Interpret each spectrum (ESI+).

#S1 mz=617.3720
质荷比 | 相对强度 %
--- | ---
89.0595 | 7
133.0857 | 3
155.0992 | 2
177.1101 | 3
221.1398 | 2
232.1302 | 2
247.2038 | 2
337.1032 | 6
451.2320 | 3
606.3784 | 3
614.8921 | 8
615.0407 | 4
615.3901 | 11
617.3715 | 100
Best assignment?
Low-mass fragments fit 133.0857 C6H13O3+, 89.0595 C4H9O2+. Commonly read as 133.0857 (polyethylene glycol unit), 89.0595 (polyethylene glycol unit), though other structures fit. No confident formula. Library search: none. Eluted at 372 s.

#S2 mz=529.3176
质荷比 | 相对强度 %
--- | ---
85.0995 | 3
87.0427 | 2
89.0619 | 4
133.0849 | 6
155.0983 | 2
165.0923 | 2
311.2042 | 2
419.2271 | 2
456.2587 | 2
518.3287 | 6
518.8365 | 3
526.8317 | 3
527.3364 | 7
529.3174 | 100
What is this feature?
Ion formula probably C31H45O7+. A better scan would help confirm this. Eluted at 372 s.

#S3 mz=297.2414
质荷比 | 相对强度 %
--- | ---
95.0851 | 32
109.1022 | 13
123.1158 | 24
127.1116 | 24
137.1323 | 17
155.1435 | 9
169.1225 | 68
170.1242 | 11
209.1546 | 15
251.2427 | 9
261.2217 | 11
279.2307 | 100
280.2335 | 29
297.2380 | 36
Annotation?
C18H33O3+; most likely C18H32O3 as [M+H]+. No structure assigned. A better scan would help confirm this. Eluted at 373 s.
Peaks: 261.2217 C18H29O+ (loss of 2 H2O); 209.1546 C13H21O2+ (loss of C5H12O); 169.1225 C10H17O2+ (loss of C8H16O); 155.1435 C10H19O+ (loss of C8H14O2); 137.1323 C10H17+ (loss of C8H16O3); 127.1116 C8H15O+ (loss of C10H18O2); 109.1022 C8H13+ (loss of C10H20O3); 95.0851 C7H11+

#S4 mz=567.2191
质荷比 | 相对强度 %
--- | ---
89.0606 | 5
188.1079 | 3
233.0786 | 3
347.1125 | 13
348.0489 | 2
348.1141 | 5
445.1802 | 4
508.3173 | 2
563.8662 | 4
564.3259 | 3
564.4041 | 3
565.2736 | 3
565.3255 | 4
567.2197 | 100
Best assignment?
Ion formula probably C29H36NaO10+. A better scan would help confirm this. Eluted at 374 s.

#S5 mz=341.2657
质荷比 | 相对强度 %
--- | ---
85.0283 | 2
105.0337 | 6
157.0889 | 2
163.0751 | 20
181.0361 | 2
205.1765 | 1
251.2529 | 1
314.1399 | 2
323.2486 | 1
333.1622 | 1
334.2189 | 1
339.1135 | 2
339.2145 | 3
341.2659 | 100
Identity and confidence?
Low-mass fragments fit 85.0283 C4H5O2+. No confident formula. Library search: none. Eluted at 375 s.

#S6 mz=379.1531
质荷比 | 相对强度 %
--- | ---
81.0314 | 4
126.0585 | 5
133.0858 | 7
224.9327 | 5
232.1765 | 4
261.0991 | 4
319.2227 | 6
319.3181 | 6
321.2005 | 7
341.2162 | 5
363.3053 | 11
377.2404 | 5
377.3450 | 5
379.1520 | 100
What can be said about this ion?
Low-mass fragments fit 133.0858 C6H13O3+. Commonly read as 133.0858 (polyethylene glycol unit), though other structures fit. No confident formula. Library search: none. Eluted at 375 s.

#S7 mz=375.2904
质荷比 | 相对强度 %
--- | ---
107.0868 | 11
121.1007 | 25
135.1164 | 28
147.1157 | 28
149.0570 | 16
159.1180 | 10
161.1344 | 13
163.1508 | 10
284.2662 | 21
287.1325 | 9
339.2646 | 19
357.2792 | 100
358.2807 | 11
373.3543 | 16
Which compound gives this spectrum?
Composition C24H39O3+; not identified further. Eluted at 376 s.

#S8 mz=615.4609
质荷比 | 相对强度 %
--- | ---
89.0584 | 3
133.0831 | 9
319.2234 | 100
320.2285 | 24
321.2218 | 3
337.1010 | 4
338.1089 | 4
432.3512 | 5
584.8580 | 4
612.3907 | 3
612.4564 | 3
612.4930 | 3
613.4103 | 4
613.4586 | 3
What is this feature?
Ion formula probably C36H64NaO6+. A better scan would help confirm this. Eluted at 378 s.

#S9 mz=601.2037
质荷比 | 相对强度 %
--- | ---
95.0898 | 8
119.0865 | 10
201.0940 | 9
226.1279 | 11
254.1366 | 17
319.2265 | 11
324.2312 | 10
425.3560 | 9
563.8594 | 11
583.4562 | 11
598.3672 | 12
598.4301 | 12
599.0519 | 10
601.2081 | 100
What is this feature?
Ion formula probably C32H34NaO10+. A better scan would help confirm this. Eluted at 378 s.

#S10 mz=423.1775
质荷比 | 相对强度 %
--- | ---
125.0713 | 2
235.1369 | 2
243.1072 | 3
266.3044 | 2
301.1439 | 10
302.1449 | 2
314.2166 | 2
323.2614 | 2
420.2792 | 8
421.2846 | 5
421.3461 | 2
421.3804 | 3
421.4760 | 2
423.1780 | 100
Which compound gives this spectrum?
Ion formula probably C23H28NaO6+. Eluted at 381 s.

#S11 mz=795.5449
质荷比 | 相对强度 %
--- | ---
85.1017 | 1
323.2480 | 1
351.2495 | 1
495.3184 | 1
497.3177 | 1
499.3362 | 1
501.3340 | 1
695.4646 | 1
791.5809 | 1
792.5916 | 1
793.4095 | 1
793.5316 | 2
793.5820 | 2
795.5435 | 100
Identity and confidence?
Ion formula probably C39H80NaO14+. Another ion of the same compound would help confirm this. Eluted at 382 s.

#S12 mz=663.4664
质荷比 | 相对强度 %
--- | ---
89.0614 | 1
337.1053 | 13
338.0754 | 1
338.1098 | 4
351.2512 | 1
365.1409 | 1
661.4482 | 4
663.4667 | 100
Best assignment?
Ion formula probably C33H68NaO11+. Another ion of the same compound would help confirm this. Eluted at 383 s.

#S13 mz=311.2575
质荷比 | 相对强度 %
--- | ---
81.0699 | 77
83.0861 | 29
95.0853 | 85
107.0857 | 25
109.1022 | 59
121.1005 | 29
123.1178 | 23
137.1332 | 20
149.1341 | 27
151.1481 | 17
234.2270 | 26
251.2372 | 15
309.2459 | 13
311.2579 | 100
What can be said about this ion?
Ion formula probably C19H35O3+. A better scan would help confirm this. Eluted at 384 s.
Peaks: 311.2579 precursor; 251.2372 C17H31O+ (loss of C2H4O2); 151.1481 C11H19+ (loss of C8H16O3); 137.1332 C10H17+ (loss of C9H18O3); 123.1178 C9H15+ (loss of C10H20O3); 121.1005 C9H13+ (loss of C10H22O3); 109.1022 C8H13+; 107.0857 C8H11+; 95.0853 C7H11+; 83.0861 C6H11+; 81.0699 C6H9+

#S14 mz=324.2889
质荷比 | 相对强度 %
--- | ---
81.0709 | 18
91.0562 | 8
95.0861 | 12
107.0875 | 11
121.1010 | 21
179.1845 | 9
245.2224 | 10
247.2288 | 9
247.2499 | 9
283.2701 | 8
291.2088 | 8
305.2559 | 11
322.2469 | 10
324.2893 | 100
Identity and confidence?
Ion formula probably C20H38NO2+. Eluted at 384 s.

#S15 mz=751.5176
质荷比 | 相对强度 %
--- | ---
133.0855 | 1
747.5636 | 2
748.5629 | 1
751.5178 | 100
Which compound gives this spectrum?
Ion formula probably C37H76NaO13+. Another ion of the same compound would help confirm this. Eluted at 387 s.

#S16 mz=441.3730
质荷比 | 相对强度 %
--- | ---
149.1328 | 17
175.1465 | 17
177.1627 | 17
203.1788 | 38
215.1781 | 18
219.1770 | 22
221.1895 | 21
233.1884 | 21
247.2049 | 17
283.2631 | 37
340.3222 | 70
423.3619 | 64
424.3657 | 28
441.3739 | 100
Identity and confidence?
Composition C30H49O2+; not identified further. Eluted at 388 s.

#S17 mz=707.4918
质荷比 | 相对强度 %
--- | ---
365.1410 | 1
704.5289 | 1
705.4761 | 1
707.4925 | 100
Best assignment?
Ion formula probably C35H72NaO12+. Another ion of the same compound would help confirm this. Eluted at 389 s.

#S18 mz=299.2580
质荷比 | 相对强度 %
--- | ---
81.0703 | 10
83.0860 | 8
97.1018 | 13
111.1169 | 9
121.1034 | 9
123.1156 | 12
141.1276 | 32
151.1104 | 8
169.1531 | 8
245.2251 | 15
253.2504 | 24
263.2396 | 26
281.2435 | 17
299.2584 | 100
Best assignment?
Composition C18H35O3+; not identified further. A better scan would help confirm this. Eluted at 393 s.

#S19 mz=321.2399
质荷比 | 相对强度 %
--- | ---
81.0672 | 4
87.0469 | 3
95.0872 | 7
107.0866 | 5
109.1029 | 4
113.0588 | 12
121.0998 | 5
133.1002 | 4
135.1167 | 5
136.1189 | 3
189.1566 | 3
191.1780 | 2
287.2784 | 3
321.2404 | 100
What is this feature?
Ion formula probably C18H34NaO3+. A better scan would help confirm this. Eluted at 393 s.

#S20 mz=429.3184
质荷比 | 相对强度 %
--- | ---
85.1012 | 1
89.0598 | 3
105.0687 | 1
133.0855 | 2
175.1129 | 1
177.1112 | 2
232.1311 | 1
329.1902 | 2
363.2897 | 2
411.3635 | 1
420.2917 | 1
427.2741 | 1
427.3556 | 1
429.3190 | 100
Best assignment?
Ion formula probably C22H46NaO6+. A better scan would help confirm this. Eluted at 393 s.

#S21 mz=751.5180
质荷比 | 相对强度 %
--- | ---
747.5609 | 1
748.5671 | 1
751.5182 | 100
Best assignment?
Composition C37H76NaO13+; not identified further. Another ion of the same compound would help confirm this. Eluted at 394 s.

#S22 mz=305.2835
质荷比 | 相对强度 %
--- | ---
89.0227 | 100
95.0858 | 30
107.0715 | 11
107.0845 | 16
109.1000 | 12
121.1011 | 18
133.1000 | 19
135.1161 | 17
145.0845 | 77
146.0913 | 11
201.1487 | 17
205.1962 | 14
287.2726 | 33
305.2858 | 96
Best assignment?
Composition C21H37O+; not identified further. A better scan would help confirm this. Eluted at 395 s.

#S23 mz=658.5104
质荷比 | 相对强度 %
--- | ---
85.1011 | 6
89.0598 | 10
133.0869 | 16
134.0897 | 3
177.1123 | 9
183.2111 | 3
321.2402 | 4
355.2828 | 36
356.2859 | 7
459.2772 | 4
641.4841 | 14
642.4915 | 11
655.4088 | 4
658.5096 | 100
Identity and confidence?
Composition C33H72NO11+; not identified further. A better scan would help confirm this. Eluted at 396 s.

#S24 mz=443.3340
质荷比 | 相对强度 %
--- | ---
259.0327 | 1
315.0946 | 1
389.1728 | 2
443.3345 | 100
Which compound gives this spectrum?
Ion formula probably C23H48NaO6+. Another ion of the same compound would help confirm this. Eluted at 397 s.

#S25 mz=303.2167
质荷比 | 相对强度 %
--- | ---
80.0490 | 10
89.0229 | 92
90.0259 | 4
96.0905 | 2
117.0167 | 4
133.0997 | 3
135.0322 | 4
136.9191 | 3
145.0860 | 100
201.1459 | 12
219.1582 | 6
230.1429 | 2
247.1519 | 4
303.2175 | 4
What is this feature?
C16H31O5+; most likely C16H30O5 as [M+H]+. No structure assigned. Class: Fatty Acyls. A better scan would help confirm this. Eluted at 397 s.
Chance of each structure for C16H30O5 [M+H]+: 0.45 dibutyl 2-butoxybutanedioate, CCCCOC(=O)CC(OCCCC)C(=O)OCCCC; 0.13 bis(2-methylpropyl) 2-(2-methylpropoxy)butanedioate, CC(C)COC(=O)CC(OCC(C)C)C(=O)OCC(C)C; 0.42 none of these
Peaks: 303.2175 precursor; 145.0860 C7H13O3+ (loss of C9H18O2); 89.0229 C3H5O3+

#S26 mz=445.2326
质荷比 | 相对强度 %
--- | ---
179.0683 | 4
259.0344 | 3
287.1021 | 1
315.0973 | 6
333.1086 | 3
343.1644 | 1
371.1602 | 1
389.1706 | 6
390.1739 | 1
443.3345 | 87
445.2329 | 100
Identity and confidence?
Ion formula probably C20H39NaO7P+. Eluted at 397 s.

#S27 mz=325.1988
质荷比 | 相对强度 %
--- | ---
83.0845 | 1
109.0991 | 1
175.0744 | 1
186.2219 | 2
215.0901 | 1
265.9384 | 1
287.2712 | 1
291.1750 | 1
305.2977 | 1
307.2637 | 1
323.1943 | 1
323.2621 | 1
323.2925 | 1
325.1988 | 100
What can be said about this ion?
Composition C16H30NaO5+; not identified further. Another ion of the same compound would help confirm this. Eluted at 397 s.

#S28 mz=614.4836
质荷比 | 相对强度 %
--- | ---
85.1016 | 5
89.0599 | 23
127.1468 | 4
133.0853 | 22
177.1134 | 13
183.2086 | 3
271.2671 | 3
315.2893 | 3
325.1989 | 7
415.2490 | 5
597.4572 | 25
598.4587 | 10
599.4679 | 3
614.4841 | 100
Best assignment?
Ion formula probably C31H68NO10+. A better scan would help confirm this. Eluted at 398 s.
Peaks: 614.4841 precursor; 597.4572 C31H65O10+ (loss of NH3); 315.2893 C19H39O3+; 133.0853 C6H13O3+; 89.0599 C4H9O2+; 85.1016 C6H13+

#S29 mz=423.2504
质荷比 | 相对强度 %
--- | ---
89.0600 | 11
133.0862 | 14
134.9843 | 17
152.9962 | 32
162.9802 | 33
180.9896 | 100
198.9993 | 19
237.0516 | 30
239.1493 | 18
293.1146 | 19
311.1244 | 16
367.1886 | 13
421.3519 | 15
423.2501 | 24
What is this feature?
Likely dibutyl 2-dibutoxyphosphorylbutanedioate, CCCCOC(=O)CC(C(=O)OCCCC)P(=O)(OCCCC)OCCCC (C20H39O7P, [M+H]+). Eluted at 399 s.
Chance of each structure for C20H39O7P [M+H]+: 0.75 dibutyl 2-dibutoxyphosphorylbutanedioate, CCCCOC(=O)CC(C(=O)OCCCC)P(=O)(OCCCC)OCCCC; 0.25 none of these
Peaks: 423.2501 precursor; 367.1886 C16H32O7P+ (loss of C4H8); 293.1146 C12H22O6P+ (loss of C8H18O); 237.0516 C8H14O6P+ (loss of C12H26O); 180.9896 C4H6O6P+; 162.9802 C4H4O5P+; 134.9843 C3H4O4P+; 133.0862 C6H13O3+; 89.0600 C4H9O2+

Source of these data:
Species: Homo sapiens
Acquired on: maXis
Study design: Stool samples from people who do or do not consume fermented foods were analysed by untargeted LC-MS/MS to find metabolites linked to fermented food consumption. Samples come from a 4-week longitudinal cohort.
Material: feces
Study: Danone fermentation study
Accession: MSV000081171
